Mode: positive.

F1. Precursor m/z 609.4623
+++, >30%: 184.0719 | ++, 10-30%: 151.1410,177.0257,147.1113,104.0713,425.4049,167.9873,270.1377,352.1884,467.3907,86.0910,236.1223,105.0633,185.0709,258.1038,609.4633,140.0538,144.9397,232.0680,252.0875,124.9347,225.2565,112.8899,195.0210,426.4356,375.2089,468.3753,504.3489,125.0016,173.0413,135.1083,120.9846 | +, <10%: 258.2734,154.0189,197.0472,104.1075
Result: By mass alone: 147.1113 C6H15N2O2+, 104.1075 C5H14NO+, 104.0713 C4H10NO2+. Eluted at 8.0 min.

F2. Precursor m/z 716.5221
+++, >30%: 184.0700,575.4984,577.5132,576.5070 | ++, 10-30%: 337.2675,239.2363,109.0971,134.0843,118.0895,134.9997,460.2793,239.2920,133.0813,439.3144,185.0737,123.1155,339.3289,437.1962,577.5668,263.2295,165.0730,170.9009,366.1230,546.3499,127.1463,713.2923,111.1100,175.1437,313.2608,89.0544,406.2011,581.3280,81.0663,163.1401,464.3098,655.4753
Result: Composition C39H75NO8P+; not identified further. Eluted at 8.1 min.

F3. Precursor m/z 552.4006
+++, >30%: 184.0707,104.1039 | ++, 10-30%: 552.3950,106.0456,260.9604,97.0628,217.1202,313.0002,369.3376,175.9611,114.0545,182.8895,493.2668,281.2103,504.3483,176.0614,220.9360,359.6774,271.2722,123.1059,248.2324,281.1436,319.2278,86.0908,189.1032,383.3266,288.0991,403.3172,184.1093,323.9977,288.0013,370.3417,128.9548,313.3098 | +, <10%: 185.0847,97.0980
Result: Ion formula probably C28H59NO7P+. Eluted at 8.2 min.

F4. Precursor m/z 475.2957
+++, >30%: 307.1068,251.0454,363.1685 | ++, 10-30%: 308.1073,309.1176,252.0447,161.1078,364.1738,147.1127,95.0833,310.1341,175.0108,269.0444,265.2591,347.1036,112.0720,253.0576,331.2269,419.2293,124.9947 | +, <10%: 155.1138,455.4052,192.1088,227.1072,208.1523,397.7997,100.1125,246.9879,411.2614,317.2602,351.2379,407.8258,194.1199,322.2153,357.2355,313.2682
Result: Ion formula probably C28H44O4P+. Likely class: Organic phosphoric acids and derivatives. Estimated probability 0.57. Eluted at 8.3 min.
Possible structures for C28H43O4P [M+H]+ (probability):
- CC(C)(C)CC(C)(C)c1ccc(OP(=O)(O)Oc2ccc(C(C)(C)CC(C)(C)C)cc2)cc1, p=0.18
- bis(2,4-ditert-butylphenyl) hydrogen phosphate, CC(C)(C)c1ccc(OP(=O)(O)Oc2ccc(C(C)(C)C)cc2C(C)(C)C)c(C(C)(C)C)c1, p=0.05
- bis(4-tert-butylphenyl) 2-ethylhexyl phosphate, CCCCC(CC)COP(=O)(Oc1ccc(C(C)(C)C)cc1)Oc1ccc(C(C)(C)C)cc1, p=0.03
- something else, p=0.74
Peaks:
- 411.2614: C23H40O4P+ loss of C5H4
- 363.1685: C20H28O4P+
- 307.1068: C16H20O4P+
- 251.0454: C12H12O4P+

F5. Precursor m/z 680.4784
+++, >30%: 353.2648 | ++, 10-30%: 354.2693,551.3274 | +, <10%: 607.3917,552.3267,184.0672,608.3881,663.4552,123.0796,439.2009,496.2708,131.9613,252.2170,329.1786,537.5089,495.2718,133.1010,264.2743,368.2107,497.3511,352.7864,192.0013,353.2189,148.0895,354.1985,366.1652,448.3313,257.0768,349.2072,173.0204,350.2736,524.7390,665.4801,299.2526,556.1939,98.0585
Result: Ion formula probably C42H67NO4P+. Much of the strong signal is not assigned to this ion. Eluted at 8.4 min.

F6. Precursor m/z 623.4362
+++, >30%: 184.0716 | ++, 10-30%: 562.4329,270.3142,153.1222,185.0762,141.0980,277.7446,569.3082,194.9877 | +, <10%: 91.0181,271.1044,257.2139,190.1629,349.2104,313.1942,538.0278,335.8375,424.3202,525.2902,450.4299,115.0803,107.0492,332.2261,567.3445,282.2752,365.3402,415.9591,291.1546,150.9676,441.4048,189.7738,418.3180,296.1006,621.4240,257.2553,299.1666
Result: Tentatively the lipid PC 23:1 (C31H60NO8P, [M+NH4]+). This scan alone may not settle the call. Estimated probability 0.67. Eluted at 8.4 min.
Peaks:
- 450.4299: C29H56NO2+
- 441.4048: C26H53N2O3+
- 424.3202: C21H47NO5P+
- 365.3402: C24H45O2+
- 349.2104: C17H34O5P+
- 270.3142: C18H40N+
- 107.0492: C7H7O+

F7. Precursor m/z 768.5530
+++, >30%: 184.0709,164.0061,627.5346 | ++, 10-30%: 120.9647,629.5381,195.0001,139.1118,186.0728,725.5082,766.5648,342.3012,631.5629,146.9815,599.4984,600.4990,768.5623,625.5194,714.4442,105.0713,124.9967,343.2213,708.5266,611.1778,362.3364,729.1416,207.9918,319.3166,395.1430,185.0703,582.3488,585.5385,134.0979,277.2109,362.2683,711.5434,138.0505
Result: Ion formula probably C43H79NO8P+. Likely class: Glycerophospholipids. Estimated probability 0.57. Eluted at 8.6 min.
Peaks:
- 725.5082: C41H74O8P+ loss of C2H5N
- 708.5266: C41H75NO6P+ loss of C2H4O2
- 631.5629: C41H75O4+
- 627.5346: C41H71O4+
- 600.4990: C38H66NO4+
- 582.3488: C31H53NO7P+
- 362.2683: C22H36NO3+
- 343.2213: C15H36O6P+
- 342.3012: C20H40NO3+
- 139.1118: C9H15O+

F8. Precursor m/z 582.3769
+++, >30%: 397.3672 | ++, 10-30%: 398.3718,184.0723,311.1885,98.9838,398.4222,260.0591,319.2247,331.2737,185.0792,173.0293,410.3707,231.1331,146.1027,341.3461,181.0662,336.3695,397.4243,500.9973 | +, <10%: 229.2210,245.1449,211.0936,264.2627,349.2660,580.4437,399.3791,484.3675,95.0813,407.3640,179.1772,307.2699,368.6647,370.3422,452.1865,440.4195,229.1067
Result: Tentatively the lipid PS O-22:0 (C28H56NO9P, [M+H]+). Estimated probability 0.57. Eluted at 8.6 min.
Peaks:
- 407.3640: C23H52O3P+
- 399.3791: C25H51O3+
- 397.3672: C25H49O3+
- 319.2247: C20H31O3+
- 229.1067: C11H17O5+
- 185.0792: C9H13O4+
- 179.1772: C13H23+
- 98.9838: H4O4P+

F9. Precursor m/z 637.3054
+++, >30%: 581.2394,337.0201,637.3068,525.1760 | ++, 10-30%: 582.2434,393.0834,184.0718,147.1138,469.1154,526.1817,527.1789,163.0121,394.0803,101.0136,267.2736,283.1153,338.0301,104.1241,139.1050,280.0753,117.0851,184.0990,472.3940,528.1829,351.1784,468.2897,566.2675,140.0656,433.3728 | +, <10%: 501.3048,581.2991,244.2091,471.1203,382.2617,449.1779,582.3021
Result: Neutral losses: C4H8 to 581.2394. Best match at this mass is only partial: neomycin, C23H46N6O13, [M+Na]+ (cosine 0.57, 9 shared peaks). Eluted at 8.6 min.

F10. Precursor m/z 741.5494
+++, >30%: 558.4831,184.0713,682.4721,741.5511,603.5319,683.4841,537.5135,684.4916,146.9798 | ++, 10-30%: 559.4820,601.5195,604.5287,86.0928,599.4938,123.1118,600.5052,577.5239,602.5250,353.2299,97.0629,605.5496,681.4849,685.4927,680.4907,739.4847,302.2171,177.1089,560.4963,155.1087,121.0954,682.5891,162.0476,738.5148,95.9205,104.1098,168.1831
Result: Likely the lipid SM 34:1;O3 (C39H79N2O7P, [M+Na]+). Estimated probability 0.74. Eluted at 9.0 min.
Peaks:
- 741.5511: C39H79N2NaO7P+ (precursor)
- 684.4916: C36H72NNaO7P+ loss of C3H7N
- 682.4721: C36H70NNaO7P+ loss of C3H9N
- 681.4849: C37H71NaO7P+ loss of C2H8N2
- 680.4907: C37H72NNaO6P+ loss of C2H7NO
- 602.5250: C35H73NO4P+
- 121.0954: C4H13N2O2+
- 97.0629: C4H10NaO+

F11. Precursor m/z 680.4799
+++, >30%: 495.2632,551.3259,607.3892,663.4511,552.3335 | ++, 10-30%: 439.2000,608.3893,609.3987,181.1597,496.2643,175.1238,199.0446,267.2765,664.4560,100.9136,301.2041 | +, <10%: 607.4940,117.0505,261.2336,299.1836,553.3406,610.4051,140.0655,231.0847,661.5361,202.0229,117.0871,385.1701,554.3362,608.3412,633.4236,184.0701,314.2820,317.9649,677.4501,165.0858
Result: Ion formula probably C42H67NO4P+. Likely class: Organic phosphoric acids and derivatives. This scan alone may not settle the call. Estimated probability 0.83. Eluted at 9.0 min.
Peaks:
- 663.4511: C42H64O4P+ loss of NH3
- 610.4051: C37H57NO4P+ loss of C5H10
- 608.3893: C37H55NO4P+ loss of C5H12
- 607.3892: C38H56O4P+ loss of C4H11N
- 553.3406: C34H50O4P+
- 551.3259: C34H48O4P+
- 495.2632: C30H40O4P+
- 439.2000: C26H32O4P+
- 314.2820: C22H36N+

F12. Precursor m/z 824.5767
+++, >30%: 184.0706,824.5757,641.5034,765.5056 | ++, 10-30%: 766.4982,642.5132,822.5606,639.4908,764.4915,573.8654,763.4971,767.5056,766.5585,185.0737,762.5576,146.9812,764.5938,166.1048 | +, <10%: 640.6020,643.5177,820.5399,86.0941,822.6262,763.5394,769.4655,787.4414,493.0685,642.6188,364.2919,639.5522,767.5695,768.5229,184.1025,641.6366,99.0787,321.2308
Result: Ion formula probably C44H84NNaO9P+. Likely class: Glycerophospholipids. Estimated probability 0.74. Eluted at 9.0 min.
Peaks:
- 824.5757: C44H84NNaO9P+ (precursor)
- 766.4982: C40H74NNaO9P+ loss of C4H10
- 765.5056: C41H75NaO9P+ loss of C3H9N
- 146.9812: C2H5NaO4P+
- 99.0787: C6H11O+

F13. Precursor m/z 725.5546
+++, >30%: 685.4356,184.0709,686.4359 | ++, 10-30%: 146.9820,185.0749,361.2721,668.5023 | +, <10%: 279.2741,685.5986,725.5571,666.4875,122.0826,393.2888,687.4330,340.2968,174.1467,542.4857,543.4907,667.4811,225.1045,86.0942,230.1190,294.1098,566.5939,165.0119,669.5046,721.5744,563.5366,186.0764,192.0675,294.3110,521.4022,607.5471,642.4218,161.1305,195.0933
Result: Ion formula probably C41H78N2O6P+. This scan alone may not settle the call. Much of the strong signal is not assigned to this ion. Eluted at 9.1 min.

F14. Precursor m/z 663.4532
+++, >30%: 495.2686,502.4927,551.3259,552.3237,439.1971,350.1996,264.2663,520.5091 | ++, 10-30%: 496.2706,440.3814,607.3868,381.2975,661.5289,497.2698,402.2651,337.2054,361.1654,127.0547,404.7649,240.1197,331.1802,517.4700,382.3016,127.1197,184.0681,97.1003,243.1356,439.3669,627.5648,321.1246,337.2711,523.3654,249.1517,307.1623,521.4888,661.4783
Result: Ion formula probably C42H64O4P+. Eluted at 9.1 min.

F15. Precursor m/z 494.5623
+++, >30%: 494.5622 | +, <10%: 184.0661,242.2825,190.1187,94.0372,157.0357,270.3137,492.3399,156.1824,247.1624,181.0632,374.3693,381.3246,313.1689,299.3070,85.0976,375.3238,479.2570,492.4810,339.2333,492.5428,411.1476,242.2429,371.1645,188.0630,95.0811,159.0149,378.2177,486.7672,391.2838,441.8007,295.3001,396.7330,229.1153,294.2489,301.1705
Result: Ion formula probably C34H72N+. This scan alone may not settle the call. Eluted at 9.2 min.

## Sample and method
Organism listed for the study: Homo sapiens
Acquired on: maXis
Preparation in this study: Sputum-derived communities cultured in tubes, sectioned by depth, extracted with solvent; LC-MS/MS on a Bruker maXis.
Material: sputum culture section
Data set: 3D WinCF Tubes
Tags: cystic fibrosis
